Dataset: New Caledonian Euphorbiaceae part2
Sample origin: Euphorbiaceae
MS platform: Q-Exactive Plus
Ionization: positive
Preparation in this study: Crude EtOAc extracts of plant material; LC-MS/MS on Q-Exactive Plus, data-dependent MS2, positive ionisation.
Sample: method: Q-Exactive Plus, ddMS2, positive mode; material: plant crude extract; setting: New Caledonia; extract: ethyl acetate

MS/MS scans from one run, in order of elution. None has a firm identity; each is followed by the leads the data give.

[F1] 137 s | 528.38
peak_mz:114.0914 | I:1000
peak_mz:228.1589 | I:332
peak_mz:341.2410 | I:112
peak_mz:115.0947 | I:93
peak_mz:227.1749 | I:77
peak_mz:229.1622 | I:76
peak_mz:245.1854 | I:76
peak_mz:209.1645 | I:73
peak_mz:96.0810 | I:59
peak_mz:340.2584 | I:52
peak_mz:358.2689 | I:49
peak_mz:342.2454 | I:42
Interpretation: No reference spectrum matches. Formula: undetermined. Low-mass fragments fit 114.0914 C6H12NO+, 96.0810 C6H10N+.

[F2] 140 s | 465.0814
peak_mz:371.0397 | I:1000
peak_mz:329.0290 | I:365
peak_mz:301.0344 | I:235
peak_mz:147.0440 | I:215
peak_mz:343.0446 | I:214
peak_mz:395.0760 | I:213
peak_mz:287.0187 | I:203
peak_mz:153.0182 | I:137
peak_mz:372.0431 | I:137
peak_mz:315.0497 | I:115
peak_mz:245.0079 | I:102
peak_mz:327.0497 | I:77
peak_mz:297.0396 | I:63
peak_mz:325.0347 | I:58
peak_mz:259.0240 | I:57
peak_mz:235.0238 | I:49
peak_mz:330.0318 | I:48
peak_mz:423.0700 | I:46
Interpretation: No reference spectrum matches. Formula: undetermined.

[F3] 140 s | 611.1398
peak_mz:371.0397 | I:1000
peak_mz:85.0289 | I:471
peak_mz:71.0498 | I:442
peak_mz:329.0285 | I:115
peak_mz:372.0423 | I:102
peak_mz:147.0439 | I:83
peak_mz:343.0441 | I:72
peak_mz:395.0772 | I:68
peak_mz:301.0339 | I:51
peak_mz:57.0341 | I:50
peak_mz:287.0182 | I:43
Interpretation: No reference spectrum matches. Formula: undetermined. Low-mass fragments fit 85.0289 C4H5O2+, 71.0498 C4H7O+, 57.0341 C3H5O+.

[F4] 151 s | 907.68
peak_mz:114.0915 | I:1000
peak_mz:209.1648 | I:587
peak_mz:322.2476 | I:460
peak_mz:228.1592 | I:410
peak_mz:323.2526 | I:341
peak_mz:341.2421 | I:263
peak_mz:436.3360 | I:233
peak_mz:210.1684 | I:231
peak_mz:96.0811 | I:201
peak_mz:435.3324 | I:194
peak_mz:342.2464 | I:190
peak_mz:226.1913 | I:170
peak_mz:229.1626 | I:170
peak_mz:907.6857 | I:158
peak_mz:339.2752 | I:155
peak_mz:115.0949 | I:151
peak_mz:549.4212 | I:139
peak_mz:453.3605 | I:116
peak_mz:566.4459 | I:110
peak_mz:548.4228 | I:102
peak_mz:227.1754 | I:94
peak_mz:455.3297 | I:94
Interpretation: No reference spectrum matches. Formula: undetermined. Low-mass fragments fit 114.0915 C6H12NO+, 96.0811 C6H10N+.

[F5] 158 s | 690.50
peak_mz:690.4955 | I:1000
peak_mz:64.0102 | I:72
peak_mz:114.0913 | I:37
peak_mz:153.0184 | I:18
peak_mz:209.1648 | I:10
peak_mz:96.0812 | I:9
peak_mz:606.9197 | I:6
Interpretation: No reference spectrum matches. Formula: undetermined. Low-mass fragments fit 114.0913 C6H12NO+, 96.0812 C6H10N+.

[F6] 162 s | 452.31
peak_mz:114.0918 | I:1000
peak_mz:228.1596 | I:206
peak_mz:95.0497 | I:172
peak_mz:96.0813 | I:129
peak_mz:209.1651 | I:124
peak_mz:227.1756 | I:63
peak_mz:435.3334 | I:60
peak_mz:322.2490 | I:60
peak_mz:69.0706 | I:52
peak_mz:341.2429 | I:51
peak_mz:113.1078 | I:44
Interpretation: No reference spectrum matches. Formula: undetermined. Low-mass fragments fit 114.0918 C6H12NO+, 96.0813 C6H10N+, 95.0497 C6H7O+, 69.0706 C5H9+.

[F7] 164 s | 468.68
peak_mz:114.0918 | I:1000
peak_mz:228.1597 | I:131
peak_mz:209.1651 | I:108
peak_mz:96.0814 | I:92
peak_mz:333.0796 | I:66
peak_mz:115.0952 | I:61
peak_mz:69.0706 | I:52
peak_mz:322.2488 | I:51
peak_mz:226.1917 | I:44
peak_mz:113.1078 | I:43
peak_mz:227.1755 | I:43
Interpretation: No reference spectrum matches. Formula: undetermined. Low-mass fragments fit 114.0918 C6H12NO+, 96.0814 C6H10N+, 69.0706 C5H9+.

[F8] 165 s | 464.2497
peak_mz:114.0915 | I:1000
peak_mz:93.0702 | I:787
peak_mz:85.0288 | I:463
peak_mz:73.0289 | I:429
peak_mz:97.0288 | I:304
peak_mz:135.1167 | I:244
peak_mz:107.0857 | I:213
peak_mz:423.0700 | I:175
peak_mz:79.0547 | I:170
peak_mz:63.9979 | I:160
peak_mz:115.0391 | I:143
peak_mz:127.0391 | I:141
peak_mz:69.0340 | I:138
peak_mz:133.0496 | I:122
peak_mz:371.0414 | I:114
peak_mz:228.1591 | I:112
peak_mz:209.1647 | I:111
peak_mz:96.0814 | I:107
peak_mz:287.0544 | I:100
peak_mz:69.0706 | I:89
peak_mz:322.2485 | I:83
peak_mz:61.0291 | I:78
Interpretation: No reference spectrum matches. Formula: undetermined. Low-mass fragments fit 127.0391 C6H7O3+, 115.0391 C5H7O3+, 114.0915 C6H12NO+, 107.0857 C8H11+, 97.0288 C5H5O2+, 96.0814 C6H10N+, 93.0702 C7H9+, 85.0288 C4H5O2+, 79.0547 C6H7+, 73.0289 C3H5O2+, 69.0706 C5H9+, 69.0340 C4H5O+, 61.0291 C2H5O2+.

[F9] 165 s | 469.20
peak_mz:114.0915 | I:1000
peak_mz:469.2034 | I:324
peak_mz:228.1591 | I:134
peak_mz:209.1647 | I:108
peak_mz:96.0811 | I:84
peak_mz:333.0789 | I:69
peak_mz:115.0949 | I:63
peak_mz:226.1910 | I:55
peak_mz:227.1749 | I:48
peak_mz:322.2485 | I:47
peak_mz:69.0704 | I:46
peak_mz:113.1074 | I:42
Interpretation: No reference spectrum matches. Formula: undetermined. Low-mass fragments fit 114.0915 C6H12NO+, 96.0811 C6H10N+.

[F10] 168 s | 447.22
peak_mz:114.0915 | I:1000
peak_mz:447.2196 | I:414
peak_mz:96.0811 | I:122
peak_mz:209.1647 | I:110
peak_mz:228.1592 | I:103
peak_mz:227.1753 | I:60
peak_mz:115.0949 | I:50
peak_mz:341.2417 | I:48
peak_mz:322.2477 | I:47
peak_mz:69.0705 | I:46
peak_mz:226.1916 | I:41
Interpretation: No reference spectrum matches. Formula: undetermined. Low-mass fragments fit 114.0915 C6H12NO+, 96.0811 C6H10N+.

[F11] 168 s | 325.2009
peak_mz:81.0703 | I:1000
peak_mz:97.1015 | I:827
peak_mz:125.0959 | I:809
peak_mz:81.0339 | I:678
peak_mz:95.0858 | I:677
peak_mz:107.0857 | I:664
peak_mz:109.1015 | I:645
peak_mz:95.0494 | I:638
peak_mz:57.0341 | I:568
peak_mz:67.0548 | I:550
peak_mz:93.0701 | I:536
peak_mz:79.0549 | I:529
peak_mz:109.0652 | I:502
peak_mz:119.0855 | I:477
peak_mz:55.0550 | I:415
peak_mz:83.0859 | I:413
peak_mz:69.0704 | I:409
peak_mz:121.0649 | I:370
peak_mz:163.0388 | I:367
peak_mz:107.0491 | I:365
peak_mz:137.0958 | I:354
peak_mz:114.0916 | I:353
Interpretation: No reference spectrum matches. Formula: undetermined. Low-mass fragments fit 121.0649 C8H9O+, 119.0855 C9H11+, 114.0916 C6H12NO+, 109.1015 C8H13+, 109.0652 C7H9O+, 107.0857 C8H11+, 107.0491 C7H7O+, 97.1015 C7H13+, 95.0858 C7H11+, 95.0494 C6H7O+, 93.0701 C7H9+, 83.0859 C6H11+, 81.0703 C6H9+, 81.0339 C5H5O+, 79.0549 C6H7+, 69.0704 C5H9+, 67.0548 C5H7+, 57.0341 C3H5O+, 55.0550 C4H7+.

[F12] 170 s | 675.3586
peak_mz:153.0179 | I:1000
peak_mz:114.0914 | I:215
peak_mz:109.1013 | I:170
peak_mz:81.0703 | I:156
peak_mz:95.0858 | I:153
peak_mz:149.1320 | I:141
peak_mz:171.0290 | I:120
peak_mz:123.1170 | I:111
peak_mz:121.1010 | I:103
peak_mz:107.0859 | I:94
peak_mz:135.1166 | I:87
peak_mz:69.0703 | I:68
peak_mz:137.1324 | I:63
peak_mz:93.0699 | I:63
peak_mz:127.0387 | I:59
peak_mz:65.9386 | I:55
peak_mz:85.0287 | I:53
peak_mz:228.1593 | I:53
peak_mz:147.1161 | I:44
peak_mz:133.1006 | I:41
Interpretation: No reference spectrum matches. Formula: undetermined. Low-mass fragments fit 137.1324 C10H17+, 123.1170 C9H15+, 114.0914 C6H12NO+, 109.1013 C8H13+, 107.0859 C8H11+, 95.0858 C7H11+, 93.0699 C7H9+, 85.0287 C4H5O2+, 81.0703 C6H9+, 69.0703 C5H9+.

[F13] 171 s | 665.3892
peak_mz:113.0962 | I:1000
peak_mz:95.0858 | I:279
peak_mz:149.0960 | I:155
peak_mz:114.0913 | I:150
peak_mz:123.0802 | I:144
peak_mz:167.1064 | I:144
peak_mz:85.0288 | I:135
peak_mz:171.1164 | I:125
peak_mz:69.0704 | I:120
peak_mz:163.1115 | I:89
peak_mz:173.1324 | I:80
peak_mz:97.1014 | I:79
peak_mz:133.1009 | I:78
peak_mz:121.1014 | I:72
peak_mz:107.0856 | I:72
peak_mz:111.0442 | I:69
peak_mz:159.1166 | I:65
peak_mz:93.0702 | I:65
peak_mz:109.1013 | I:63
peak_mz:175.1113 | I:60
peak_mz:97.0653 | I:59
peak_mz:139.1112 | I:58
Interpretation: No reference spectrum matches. Formula: undetermined. Low-mass fragments fit 173.1324 C13H17+, 159.1166 C12H15+, 114.0913 C6H12NO+, 113.0962 C7H13O+, 111.0442 C6H7O2+, 109.1013 C8H13+, 107.0856 C8H11+, 97.1014 C7H13+, 97.0653 C6H9O+, 95.0858 C7H11+, 93.0702 C7H9+, 85.0288 C4H5O2+, 69.0704 C5H9+.

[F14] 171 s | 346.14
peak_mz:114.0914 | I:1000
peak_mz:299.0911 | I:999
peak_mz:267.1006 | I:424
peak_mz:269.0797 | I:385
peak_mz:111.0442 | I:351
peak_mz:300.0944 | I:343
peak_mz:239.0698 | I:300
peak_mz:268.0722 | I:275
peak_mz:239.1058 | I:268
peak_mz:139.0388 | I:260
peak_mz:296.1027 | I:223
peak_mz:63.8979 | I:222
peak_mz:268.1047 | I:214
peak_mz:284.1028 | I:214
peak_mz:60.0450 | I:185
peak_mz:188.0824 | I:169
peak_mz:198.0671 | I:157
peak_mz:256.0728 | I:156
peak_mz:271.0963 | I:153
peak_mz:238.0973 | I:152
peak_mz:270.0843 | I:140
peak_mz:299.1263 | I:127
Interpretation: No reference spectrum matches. Formula: undetermined. Low-mass fragments fit 114.0914 C6H12NO+, 111.0442 C6H7O2+, 60.0450 C2H6NO+.

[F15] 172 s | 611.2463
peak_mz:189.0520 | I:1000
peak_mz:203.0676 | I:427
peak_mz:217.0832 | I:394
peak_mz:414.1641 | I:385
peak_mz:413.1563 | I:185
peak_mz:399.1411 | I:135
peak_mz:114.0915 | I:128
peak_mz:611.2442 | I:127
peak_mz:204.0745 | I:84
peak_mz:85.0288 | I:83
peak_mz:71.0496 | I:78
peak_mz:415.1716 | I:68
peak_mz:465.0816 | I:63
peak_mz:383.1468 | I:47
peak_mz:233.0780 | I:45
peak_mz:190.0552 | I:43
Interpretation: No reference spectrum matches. Formula: undetermined. Low-mass fragments fit 114.0915 C6H12NO+, 85.0288 C4H5O2+, 71.0496 C4H7O+.
